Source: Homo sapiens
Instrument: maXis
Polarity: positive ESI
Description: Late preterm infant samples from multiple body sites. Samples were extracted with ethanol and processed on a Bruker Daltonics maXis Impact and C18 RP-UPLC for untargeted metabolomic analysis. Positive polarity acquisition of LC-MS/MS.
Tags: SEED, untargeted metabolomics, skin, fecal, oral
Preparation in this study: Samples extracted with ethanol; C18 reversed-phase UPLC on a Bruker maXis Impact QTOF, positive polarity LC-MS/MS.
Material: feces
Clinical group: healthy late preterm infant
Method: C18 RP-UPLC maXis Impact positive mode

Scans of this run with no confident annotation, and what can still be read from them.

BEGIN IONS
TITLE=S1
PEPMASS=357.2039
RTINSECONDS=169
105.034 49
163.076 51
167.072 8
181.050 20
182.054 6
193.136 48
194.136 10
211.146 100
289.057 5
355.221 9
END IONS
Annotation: Losses from the precursor: C6H10O4 to 211.146. Ranked ion formulas (unconfirmed): C17H29N2O6+ 0.44. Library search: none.

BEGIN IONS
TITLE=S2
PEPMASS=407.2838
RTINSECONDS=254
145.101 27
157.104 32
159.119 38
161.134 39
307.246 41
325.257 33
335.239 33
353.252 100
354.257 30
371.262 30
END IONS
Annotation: [M+H]+ of C24H38O5; probably 3-alpha-7-beta-12-keto, CC(CCC(=O)O)C1CCC2C3C(O)CC4CC(O)CCC4(C)C3CC(=O)C12C or a near isomer.
Peak formulas, by exact mass: 145.101 C11H13+; 161.134 C12H17+; 307.246 C23H31+; 335.239 C24H31O+ loss of H8O4; 353.252 C24H33O2+ loss of 3 H2O; 371.262 C24H35O3+ loss of 2 H2O
Chance of each structure for C24H38O5 [M+H]+: 3-alpha-7-beta-12-keto, CC(CCC(=O)O)C1CCC2C3C(O)CC4CC(O)CCC4(C)C3CC(=O)C12C, p=0.46; 3alpha,12beta-Dihydroxy-11-oxo-5beta-cholan-24-oic Acid, CC(CCC(=O)O)C1CCC2C3CCC4CC(O)CCC4(C)C3C(=O)C(O)C12C, p=0.06; CC(CCC(=O)O)C1CC(=O)C2C3CCC4CC(O)CCC4(C)C3CC(O)C12C, p=0.05; other, p=0.43

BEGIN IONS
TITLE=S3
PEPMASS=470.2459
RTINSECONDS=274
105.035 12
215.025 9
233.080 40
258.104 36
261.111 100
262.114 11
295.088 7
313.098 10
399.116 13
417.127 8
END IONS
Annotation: Ranked ion formulas (unconfirmed): C20H42NO7P2+ 0.22. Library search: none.

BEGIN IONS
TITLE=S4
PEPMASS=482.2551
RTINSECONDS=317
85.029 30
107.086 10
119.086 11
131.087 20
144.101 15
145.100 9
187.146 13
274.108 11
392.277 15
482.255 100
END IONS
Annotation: Small ions: 131.087 C10H11+. No confident formula. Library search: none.

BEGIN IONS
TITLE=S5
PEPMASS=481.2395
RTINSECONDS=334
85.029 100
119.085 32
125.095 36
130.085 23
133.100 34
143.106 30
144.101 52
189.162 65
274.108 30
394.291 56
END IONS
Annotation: Small ions: 85.029 C4H5O2+. No confident formula. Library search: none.

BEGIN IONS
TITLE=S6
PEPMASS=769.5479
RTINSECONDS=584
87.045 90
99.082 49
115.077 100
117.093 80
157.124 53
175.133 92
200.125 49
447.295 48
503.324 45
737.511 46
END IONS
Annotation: Small ions: 157.124 C9H17O2+, 117.093 C6H13O2+, 99.082 C6H11O+, 87.045 C4H7O2+. No confident formula. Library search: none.
